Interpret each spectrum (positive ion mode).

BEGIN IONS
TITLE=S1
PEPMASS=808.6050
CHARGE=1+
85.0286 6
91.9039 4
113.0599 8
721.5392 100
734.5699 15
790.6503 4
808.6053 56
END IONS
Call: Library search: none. No formula scored well. Small ions: 113.0599 C6H9O2+, 85.0286 C4H5O2+. Retention time: 13.6 min.

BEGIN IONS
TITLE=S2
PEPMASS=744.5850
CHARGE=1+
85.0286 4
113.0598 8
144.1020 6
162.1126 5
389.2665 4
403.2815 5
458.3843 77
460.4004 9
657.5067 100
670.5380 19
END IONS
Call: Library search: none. No formula scored well. Small ions: 144.1020 C7H14NO2+, 113.0598 C6H9O2+. Retention time: 13.5 min.

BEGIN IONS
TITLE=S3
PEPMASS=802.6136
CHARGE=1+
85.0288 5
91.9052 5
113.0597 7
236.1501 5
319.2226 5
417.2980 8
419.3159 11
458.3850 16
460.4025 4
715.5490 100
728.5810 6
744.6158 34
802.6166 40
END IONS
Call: Best ion formula, uncertain: C46H85NNaO8+. Retention time: 13.6 min.
Annotated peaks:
  85.0288 C4H5O2+
  113.0597 C6H9O2+
  236.1501 C10H22NO5+
  417.2980 C24H42NaO4+
  419.3159 C26H43O4+
  458.3850 C26H52NO5+
  744.6158 C46H82NO6+ loss of H3NaO2
  802.6166 C46H85NNaO8+ (precursor)

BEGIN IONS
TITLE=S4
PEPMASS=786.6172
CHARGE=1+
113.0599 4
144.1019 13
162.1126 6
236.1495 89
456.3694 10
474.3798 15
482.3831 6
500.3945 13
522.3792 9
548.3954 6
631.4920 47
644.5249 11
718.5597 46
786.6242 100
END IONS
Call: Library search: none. No formula scored well. Small ions: 162.1126 C7H16NO3+, 144.1019 C7H14NO2+. Retention time: 13.6 min.

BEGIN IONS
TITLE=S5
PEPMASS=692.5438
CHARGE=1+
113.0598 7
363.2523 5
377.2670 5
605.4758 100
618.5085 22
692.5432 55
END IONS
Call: Best ion formula, uncertain: C39H75NNaO7+. Retention time: 13.5 min.
Annotated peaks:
  113.0598 C6H9O2+
  377.2670 C21H38NaO4+
  692.5432 C39H75NNaO7+ (precursor)

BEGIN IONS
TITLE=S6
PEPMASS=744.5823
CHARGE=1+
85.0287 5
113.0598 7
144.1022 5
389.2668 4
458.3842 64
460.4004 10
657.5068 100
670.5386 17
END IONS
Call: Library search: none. No formula scored well. Small ions: 113.0598 C6H9O2+, 85.0287 C4H5O2+. Retention time: 13.5 min.

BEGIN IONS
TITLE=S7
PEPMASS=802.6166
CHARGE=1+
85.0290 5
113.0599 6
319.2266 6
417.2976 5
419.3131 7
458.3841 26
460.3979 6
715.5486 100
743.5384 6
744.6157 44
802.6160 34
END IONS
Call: Best ion formula, uncertain: C46H85NNaO8+. Retention time: 13.5 min.
Annotated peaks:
  85.0290 C4H5O2+
  113.0599 C6H9O2+
  319.2266 C20H31O3+
  417.2976 C24H42NaO4+
  419.3131 C24H44NaO4+
  458.3841 C26H52NO5+
  802.6160 C46H85NNaO8+ (precursor)

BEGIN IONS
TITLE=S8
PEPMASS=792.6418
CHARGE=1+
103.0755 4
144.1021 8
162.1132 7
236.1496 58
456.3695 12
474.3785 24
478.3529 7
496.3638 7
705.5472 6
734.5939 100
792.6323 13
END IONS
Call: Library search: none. No formula scored well. Small ions: 162.1132 C7H16NO3+, 144.1021 C7H14NO2+. Retention time: 13.6 min.

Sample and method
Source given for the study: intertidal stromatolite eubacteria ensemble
Instrument: Q Exactive
Preparation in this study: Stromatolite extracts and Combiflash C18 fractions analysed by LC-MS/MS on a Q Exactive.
This injection: setting: intertidal pool
Study: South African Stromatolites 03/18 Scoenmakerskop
